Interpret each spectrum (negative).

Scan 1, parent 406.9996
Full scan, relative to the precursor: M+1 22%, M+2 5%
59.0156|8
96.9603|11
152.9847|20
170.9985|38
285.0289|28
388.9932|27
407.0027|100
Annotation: Candidate ion formulas, none certain: C16H11N2O7S2- 0.20. Retention time: 315 s. Collision energy 30.

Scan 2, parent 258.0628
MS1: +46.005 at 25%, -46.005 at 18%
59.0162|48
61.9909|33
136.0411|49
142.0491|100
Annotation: Tentative composition C10H12NO7-. Retention time: 303 s. Collision energy 30.
Annotated peaks: 136.0411: C7H6NO2- (C3H6O5 lost); 142.0491: C6H8NO3- (C4H4O4 lost)

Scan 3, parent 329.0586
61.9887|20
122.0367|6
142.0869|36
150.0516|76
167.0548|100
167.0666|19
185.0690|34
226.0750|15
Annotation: Candidate ion formulas, none certain: C8H17N4O6S2- 0.13. Retention time: 319 s. Collision energy 30.

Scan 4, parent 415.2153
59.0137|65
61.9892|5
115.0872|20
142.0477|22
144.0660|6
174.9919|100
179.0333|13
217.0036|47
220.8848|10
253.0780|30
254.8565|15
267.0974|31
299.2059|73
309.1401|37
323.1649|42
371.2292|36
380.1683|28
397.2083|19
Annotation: Low-mass fragments fit 115.0872 C5H11N2O-, 59.0137 C2H3O2-. The spectrum may be mixed. Retention time: 322 s. Collision energy 30.

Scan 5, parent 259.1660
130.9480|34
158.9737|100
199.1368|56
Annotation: Tentative composition C12H23N2O4-. Much of the strong signal is not assigned to this ion. Retention time: 309 s. Collision energy 30.

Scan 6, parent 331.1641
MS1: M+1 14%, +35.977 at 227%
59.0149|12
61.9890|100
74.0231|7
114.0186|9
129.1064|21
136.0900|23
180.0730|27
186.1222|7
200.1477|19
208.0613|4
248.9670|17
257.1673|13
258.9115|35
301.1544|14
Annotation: Mass differences fit CH2O to 301.1544. Low-mass fragments fit 114.0186 C4H4NO3-, 74.0231 C2H4NO2-, 59.0149 C2H3O2-. Retention time: 298 s. Collision energy 30.

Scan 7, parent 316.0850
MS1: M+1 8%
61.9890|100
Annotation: Candidate ion formulas, none certain: C13H18NO6S- 0.63. Retention time: 288 s. Collision energy 30.

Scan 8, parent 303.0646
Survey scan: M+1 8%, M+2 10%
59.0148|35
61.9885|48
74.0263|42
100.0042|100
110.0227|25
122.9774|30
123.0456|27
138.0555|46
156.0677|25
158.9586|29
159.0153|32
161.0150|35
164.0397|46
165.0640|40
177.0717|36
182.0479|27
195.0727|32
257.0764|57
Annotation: Low-mass fragments fit 100.0042 C3H2NO3-, 59.0148 C2H3O2-. Candidate ion formulas, none certain: C11H15N2O6S- 0.43. Retention time: 294 s. Collision energy 30.

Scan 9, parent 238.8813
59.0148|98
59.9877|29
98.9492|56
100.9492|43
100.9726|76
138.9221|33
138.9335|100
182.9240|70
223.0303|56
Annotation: Reads as inorganic or metal-containing ion. The spectrum may be mixed. Retention time: 322 s. Collision energy 30.

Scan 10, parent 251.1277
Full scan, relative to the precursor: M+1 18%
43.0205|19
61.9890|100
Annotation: Tentative composition C14H19O4-. Possibly formed in the source. Much of the strong signal is not assigned to this ion. Retention time: 311 s. Collision energy 30.

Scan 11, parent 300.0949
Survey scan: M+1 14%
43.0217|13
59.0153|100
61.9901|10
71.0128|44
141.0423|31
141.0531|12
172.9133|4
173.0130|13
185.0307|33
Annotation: Low-mass fragments fit 71.0128 C3H3O2-, 59.0153 C2H3O2-. Retention time: 287 s. Collision energy 30.

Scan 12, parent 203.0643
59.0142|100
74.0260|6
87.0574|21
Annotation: Ion C7H11N2O5-, likely [M-H]- of C7H12N2O5; structure open. The spectrum may be mixed. Retention time: 296 s. Collision energy 30.
Annotated peaks: 59.0142: C2H3O2- (C5H8N2O3 lost); 74.0260: C2H4NO2- (C5H7NO3 lost); 87.0574: C3H7N2O- (C4H4O4 lost)

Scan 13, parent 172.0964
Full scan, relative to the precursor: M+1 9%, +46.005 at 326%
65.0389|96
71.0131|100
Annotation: Tentative composition C8H14NO3-. This ion alone may not settle the call. Retention time: 284 s. Collision energy 30.
Annotated peaks: 65.0389: C5H5- (C3H9NO3 lost); 71.0131: C3H3O2- (C5H11NO lost)

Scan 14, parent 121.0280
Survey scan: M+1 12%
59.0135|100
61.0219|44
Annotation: Ion C7H5O2-, likely [M-H]- of C7H6O2; structure open. Retention time: 318 s. Collision energy 30.

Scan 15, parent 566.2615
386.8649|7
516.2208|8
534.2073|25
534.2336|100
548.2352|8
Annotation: Mass differences fit CH4O to 534.2336. Candidate ion formulas, none certain: C28H40NO11- 0.12. Retention time: 315 s. Collision energy 30.

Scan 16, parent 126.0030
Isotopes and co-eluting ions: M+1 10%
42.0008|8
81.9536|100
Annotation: Reads as inorganic or metal-containing ion. Retention time: 284 s. Collision energy 30.

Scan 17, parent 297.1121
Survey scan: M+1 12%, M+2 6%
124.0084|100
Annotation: Tentative composition C10H21N2O6S-. Retention time: 283 s. Collision energy 30.
Annotated peaks: 124.0084: C2H6NO3S- (C8H15NO3 lost)

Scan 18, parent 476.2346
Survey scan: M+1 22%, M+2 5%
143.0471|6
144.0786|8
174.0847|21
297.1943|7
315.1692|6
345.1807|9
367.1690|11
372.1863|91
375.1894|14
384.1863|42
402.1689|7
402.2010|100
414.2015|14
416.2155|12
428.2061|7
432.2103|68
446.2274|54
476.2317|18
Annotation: Mass differences fit CH2O to 446.2274, C2H4O2 to 416.2155. Retention time: 311 s. Collision energy 30.

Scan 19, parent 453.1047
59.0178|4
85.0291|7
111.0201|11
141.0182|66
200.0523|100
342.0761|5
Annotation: Candidate ion formulas, none certain: C21H17N4O8- 0.09. Retention time: 295 s. Collision energy 30.

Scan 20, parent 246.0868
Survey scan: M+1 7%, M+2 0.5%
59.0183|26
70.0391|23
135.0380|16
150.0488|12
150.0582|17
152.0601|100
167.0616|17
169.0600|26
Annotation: Candidate ion formulas, none certain: C12H12N3O3- 0.33. Retention time: 319 s. Collision energy 30.

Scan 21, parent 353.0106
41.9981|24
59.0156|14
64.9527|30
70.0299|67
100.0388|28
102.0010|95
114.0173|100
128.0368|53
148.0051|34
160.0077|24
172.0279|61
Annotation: Ion C10H13N2O8S2-, likely [M-H]- of C10H14N2O8S2; structure open. Class: Carboxylic acids and derivatives. Retention time: 314 s. Collision energy 30.
Annotated peaks: 41.9981: CNO-; 64.9527: HS2-; 70.0299: C3H4NO-; 100.0388: C4H6NO2-; 102.0010: C3H4NOS-; 160.0077: C5H6NO3S- (C5H7NO5S lost)

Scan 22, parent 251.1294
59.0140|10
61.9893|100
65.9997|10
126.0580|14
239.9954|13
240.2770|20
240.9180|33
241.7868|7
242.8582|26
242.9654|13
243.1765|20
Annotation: Tentative composition C14H19O4-. Possibly formed in the source. Much of the strong signal is not assigned to this ion. The spectrum may be mixed. Retention time: 298 s. Collision energy 30.

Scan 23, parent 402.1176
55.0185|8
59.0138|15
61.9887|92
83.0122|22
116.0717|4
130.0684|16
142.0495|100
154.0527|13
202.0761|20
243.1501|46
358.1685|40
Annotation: Low-mass fragments fit 59.0138 C2H3O2-, 55.0185 C3H3O-. Retention time: 299 s. Collision energy 30.

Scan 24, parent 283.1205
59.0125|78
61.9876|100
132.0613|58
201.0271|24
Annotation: Tentative composition C14H19O6-. A better scan would help confirm this. The spectrum may be mixed. Retention time: 302 s. Collision energy 30.

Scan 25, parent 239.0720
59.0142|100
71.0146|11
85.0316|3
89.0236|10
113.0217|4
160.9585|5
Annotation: Candidate ion formulas, none certain: C15H11O3- 0.83. Top candidate: [M-H]- of C15H12O3. If C15H11O3-: peaks explained: 89.0236 C3H5O3-, 71.0146 C3H3O2-, 59.0142 C2H3O2-. Retention time: 290 s. Collision energy 30.

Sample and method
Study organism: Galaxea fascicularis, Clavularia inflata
Acquired on: ABI Sciex 6600 TripleTOF
Run details: treatment: control (27 °C); method: HILIC, negative mode; time: 72 h; material: whole coral holobiont; chromatography: HILIC; ACQUITY UPLC BEH Amide (100 x 2.1mm,1.7um)
Project: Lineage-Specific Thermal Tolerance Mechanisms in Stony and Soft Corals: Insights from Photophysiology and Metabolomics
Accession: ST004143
